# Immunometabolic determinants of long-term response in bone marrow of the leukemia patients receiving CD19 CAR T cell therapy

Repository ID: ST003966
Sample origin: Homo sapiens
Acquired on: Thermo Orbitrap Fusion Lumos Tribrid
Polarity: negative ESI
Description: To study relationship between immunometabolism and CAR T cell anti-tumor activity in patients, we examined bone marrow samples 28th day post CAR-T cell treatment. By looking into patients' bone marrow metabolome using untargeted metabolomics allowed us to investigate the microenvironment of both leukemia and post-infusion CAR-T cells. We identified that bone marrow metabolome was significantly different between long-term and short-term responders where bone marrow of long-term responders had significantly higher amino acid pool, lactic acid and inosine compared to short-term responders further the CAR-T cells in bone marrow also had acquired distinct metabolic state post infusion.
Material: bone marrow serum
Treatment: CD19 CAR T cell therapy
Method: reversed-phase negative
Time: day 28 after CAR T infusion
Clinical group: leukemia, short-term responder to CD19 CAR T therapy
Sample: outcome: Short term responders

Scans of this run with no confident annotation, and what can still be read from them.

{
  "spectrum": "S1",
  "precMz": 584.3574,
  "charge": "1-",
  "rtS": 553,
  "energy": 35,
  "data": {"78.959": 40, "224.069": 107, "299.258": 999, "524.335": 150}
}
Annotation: A weak lead: LPC 18:0;O, C26H54NO8P, [M+HCOO]-. Confidence 0.82.
Annotated peaks: 299.258: C18H35O3-; 224.069: C7H15NO5P-; 78.959: O3P-

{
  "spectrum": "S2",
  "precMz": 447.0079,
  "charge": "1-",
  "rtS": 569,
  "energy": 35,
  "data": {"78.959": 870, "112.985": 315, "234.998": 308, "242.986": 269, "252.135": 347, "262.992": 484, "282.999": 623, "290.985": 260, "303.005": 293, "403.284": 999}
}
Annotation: Unknown. The spectrum may be mixed.

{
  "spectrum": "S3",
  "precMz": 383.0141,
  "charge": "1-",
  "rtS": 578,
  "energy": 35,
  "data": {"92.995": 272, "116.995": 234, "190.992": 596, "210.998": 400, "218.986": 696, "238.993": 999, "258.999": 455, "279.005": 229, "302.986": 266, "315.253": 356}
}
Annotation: Unknown. The spectrum may be mixed.

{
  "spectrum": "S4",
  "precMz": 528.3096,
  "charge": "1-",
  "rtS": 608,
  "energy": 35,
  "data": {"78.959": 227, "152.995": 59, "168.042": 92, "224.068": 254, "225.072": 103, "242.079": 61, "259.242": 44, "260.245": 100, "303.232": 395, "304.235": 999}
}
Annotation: Composition C27H47NO7P-; not identified further.

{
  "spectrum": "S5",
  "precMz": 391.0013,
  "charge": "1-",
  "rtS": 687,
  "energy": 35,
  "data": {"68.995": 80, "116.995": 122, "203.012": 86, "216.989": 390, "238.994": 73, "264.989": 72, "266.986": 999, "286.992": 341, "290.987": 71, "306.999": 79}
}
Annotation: Unknown.

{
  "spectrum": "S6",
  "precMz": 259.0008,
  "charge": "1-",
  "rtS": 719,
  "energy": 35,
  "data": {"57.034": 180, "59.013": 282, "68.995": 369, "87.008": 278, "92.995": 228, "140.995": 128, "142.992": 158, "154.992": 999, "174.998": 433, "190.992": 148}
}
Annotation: Unassigned.

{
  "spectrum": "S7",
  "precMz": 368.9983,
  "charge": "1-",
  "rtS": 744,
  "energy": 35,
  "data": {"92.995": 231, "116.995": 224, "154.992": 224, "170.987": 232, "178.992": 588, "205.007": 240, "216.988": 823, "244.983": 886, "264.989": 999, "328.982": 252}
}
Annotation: Unknown.

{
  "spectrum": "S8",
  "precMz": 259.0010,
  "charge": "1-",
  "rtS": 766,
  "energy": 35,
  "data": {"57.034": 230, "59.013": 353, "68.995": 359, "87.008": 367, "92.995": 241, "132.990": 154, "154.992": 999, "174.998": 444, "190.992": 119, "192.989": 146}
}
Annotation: Unknown.

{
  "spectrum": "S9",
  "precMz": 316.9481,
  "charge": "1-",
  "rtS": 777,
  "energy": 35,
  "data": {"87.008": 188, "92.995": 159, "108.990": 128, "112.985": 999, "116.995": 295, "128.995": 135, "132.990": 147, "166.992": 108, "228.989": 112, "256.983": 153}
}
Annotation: No annotation. The spectrum may be mixed.
